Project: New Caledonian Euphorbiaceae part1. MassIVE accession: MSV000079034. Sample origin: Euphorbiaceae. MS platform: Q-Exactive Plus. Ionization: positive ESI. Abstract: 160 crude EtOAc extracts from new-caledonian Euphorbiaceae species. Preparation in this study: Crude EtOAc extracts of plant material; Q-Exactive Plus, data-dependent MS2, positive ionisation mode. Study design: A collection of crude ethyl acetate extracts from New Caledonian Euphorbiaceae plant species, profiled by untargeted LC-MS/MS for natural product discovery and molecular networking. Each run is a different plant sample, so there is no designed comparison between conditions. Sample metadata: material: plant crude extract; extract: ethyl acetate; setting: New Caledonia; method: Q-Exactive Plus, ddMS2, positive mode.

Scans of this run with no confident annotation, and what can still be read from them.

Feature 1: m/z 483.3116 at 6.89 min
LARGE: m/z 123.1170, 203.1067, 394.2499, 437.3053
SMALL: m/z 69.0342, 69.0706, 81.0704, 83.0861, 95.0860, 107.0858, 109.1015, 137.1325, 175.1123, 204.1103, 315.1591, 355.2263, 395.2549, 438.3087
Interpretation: Fragments with one fitting formula: 137.1325 C10H17+, 109.1015 C8H13+, 107.0858 C8H11+, 95.0860 C7H11+, 83.0861 C6H11+, 81.0704 C6H9+, 69.0706 C5H9+, 69.0342 C4H5O+.

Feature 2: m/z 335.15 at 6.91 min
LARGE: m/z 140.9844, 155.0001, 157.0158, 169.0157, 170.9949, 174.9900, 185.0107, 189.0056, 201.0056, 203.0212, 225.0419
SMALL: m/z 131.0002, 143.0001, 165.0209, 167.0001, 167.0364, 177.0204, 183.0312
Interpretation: Reads as nickel adduct ion (NiC16H27N3O+). Confidence 0.84.

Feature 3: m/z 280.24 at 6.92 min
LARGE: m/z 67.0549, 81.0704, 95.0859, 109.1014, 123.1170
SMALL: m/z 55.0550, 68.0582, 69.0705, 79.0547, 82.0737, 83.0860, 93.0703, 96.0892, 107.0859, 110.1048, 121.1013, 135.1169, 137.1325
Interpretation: Fragments with one fitting formula: 137.1325 C10H17+, 109.1014 C8H13+, 107.0859 C8H11+, 95.0859 C7H11+, 93.0703 C7H9+, 83.0860 C6H11+, 81.0704 C6H9+, 79.0547 C6H7+, 69.0705 C5H9+, 67.0549 C5H7+, 55.0550 C4H7+.

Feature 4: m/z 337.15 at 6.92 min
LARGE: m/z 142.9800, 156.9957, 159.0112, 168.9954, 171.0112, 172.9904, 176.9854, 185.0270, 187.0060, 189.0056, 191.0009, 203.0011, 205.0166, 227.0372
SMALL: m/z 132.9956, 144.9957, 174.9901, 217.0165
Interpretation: Not annotated.

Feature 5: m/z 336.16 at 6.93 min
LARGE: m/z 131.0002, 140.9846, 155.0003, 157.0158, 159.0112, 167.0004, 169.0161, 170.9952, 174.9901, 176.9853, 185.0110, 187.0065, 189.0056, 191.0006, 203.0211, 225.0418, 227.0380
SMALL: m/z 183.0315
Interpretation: Reads as metal adduct ion. Confidence 0.64.

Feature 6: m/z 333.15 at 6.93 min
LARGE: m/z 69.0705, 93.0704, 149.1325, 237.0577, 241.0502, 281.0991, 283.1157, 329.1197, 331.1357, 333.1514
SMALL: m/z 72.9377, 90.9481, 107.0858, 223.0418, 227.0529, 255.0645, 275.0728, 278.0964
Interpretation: Reads as iron adduct ion (FeC16H27N3O+). This scan alone may not settle the call. Confidence 0.69.

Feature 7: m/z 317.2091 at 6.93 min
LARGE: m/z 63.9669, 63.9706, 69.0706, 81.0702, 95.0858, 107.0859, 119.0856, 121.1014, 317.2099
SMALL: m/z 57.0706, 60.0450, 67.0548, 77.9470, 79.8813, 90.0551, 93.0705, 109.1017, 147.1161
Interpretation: Fragments with one fitting formula: 119.0856 C9H11+, 109.1017 C8H13+, 107.0859 C8H11+, 95.0858 C7H11+, 93.0705 C7H9+, 90.0551 C3H8NO2+, 81.0702 C6H9+, 69.0706 C5H9+, 67.0548 C5H7+, 60.0450 C2H6NO+, 57.0706 C4H9+.

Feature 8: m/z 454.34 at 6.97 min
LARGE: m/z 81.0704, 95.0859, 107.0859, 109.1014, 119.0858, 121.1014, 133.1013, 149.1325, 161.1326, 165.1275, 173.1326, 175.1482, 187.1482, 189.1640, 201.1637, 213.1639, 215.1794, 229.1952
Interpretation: [M+H]+ of C30H44O3; a weak lead is CC(C)=C1CCC2(C)C1CCC1(C)C2C(=O)C=C2C3CC(C)(C(=O)O)CCC3(C)CCC21C or something close to it. What was isolated is the M+1 isotope of that ion. Confidence 0.50.

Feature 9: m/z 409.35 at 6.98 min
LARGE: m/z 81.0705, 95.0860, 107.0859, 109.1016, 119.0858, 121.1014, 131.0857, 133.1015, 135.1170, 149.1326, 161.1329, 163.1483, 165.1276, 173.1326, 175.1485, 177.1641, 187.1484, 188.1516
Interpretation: Fragments with one fitting formula: 173.1326 C13H17+, 163.1483 C12H19+, 161.1329 C12H17+, 149.1326 C11H17+, 131.0857 C10H11+, 119.0858 C9H11+, 109.1016 C8H13+, 107.0859 C8H11+, 95.0860 C7H11+, 81.0705 C6H9+.

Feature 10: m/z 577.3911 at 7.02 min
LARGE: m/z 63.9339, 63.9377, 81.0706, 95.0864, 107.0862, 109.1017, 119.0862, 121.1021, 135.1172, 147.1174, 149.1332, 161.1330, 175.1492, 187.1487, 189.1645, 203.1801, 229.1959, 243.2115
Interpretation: Fragments with one fitting formula: 161.1330 C12H17+, 149.1332 C11H17+, 119.0862 C9H11+, 109.1017 C8H13+, 107.0862 C8H11+, 95.0864 C7H11+, 81.0706 C6H9+.

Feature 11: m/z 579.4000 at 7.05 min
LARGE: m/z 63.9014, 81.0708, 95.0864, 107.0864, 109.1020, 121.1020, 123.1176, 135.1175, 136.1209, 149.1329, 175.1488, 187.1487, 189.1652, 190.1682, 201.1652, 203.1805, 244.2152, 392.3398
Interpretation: Fragments with one fitting formula: 149.1329 C11H17+, 109.1020 C8H13+, 107.0864 C8H11+, 95.0864 C7H11+, 81.0708 C6H9+.

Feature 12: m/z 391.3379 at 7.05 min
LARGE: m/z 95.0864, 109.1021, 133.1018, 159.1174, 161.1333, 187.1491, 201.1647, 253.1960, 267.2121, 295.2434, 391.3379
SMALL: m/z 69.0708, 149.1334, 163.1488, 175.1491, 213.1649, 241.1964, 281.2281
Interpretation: Fragments with one fitting formula: 163.1488 C12H19+, 161.1333 C12H17+, 149.1334 C11H17+, 109.1021 C8H13+, 95.0864 C7H11+, 69.0708 C5H9+.

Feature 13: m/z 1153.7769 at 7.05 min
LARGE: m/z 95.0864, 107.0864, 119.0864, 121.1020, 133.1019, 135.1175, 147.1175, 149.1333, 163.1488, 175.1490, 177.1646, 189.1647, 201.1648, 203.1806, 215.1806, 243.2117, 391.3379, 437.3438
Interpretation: Fragments with one fitting formula: 163.1488 C12H19+, 149.1333 C11H17+, 119.0864 C9H11+, 107.0864 C8H11+, 95.0864 C7H11+.

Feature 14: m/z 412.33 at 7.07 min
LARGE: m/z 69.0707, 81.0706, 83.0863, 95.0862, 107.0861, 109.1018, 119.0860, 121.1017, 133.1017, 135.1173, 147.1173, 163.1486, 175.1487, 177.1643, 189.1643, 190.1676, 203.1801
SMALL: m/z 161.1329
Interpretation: Tentative composition C28H43O2+. What was isolated is the M+1 isotope of that ion. Confidence 0.89.

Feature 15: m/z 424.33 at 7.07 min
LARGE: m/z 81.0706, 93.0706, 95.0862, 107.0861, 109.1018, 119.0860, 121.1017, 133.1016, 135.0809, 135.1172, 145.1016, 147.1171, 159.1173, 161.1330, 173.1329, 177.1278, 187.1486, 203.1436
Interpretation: Tentative composition C29H43O2+. What was isolated is the M+1 isotope of that ion. Confidence 0.77.

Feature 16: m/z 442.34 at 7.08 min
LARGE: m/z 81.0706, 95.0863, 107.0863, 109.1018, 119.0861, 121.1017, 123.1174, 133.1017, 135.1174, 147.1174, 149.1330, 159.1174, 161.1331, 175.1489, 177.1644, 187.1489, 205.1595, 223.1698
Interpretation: Tentative composition C29H45O3+. What was isolated is the M+1 isotope of that ion. Confidence 0.70.

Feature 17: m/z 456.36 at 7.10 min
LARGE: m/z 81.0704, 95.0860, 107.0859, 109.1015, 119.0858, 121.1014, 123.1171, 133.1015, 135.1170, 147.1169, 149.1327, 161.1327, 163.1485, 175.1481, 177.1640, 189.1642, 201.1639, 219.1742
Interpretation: Fragments with one fitting formula: 163.1485 C12H19+, 161.1327 C12H17+, 149.1327 C11H17+, 119.0858 C9H11+, 109.1015 C8H13+, 107.0859 C8H11+, 95.0860 C7H11+, 81.0704 C6H9+.

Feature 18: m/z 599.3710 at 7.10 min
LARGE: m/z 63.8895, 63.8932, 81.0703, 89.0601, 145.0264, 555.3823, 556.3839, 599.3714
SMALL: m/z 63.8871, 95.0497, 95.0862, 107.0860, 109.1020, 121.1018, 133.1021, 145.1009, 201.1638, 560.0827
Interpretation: Fragments with one fitting formula: 109.1020 C8H13+, 107.0860 C8H11+, 95.0862 C7H11+, 95.0497 C6H7O+, 89.0601 C4H9O2+, 81.0703 C6H9+. Commonly read as 89.0601 (polyethylene glycol unit), though other structures fit.

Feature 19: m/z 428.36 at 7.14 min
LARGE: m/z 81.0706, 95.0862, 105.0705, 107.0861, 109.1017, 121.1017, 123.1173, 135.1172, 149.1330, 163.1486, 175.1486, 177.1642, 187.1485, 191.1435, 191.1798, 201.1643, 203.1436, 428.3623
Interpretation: Tentative composition C29H47O2+. What was isolated is the M+1 isotope of that ion. Confidence 0.69.

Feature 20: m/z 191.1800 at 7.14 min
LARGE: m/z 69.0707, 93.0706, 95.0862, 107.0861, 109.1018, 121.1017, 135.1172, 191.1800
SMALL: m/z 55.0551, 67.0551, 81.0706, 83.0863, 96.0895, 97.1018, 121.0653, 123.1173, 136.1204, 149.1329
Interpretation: Fragments with one fitting formula: 149.1329 C11H17+, 109.1018 C8H13+, 107.0861 C8H11+, 97.1018 C7H13+, 95.0862 C7H11+, 93.0706 C7H9+, 83.0863 C6H11+, 81.0706 C6H9+, 69.0707 C5H9+, 55.0551 C4H7+.

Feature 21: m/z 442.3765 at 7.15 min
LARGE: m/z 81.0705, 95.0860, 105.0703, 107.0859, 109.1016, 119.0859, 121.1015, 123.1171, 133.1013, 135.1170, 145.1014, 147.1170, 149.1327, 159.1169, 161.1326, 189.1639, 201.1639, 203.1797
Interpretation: The ion is C30H49O2+. What was isolated is the M+1 isotope of that ion. Confidence 0.98.

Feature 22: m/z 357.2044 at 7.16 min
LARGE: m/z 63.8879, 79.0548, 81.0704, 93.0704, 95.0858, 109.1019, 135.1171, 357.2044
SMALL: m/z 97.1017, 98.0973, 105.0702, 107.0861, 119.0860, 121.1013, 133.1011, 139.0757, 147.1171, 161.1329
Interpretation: Fragments with one fitting formula: 161.1329 C12H17+, 119.0860 C9H11+, 109.1019 C8H13+, 107.0861 C8H11+, 105.0702 C8H9+, 98.0973 C6H12N+, 97.1017 C7H13+, 95.0858 C7H11+, 93.0704 C7H9+, 81.0704 C6H9+, 79.0548 C6H7+.

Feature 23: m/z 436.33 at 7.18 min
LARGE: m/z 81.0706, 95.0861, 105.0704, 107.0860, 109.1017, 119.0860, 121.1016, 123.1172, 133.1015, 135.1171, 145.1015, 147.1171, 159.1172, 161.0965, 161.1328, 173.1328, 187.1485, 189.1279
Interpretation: Fragments with one fitting formula: 173.1328 C13H17+, 161.1328 C12H17+, 119.0860 C9H11+, 109.1017 C8H13+, 107.0860 C8H11+, 105.0704 C8H9+, 95.0861 C7H11+, 81.0706 C6H9+.

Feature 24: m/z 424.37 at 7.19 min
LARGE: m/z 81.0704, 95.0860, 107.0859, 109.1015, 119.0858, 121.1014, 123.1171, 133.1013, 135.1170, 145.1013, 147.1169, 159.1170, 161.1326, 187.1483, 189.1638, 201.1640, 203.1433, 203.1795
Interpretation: Fragments with one fitting formula: 161.1326 C12H17+, 119.0858 C9H11+, 109.1015 C8H13+, 107.0859 C8H11+, 95.0860 C7H11+, 81.0704 C6H9+.

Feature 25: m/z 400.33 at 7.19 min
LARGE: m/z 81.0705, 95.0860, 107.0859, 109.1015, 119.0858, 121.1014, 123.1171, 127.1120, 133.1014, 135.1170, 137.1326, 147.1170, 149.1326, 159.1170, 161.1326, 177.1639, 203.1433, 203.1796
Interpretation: Fragments with one fitting formula: 161.1326 C12H17+, 149.1326 C11H17+, 137.1326 C10H17+, 119.0858 C9H11+, 109.1015 C8H13+, 107.0859 C8H11+, 95.0860 C7H11+, 81.0705 C6H9+.
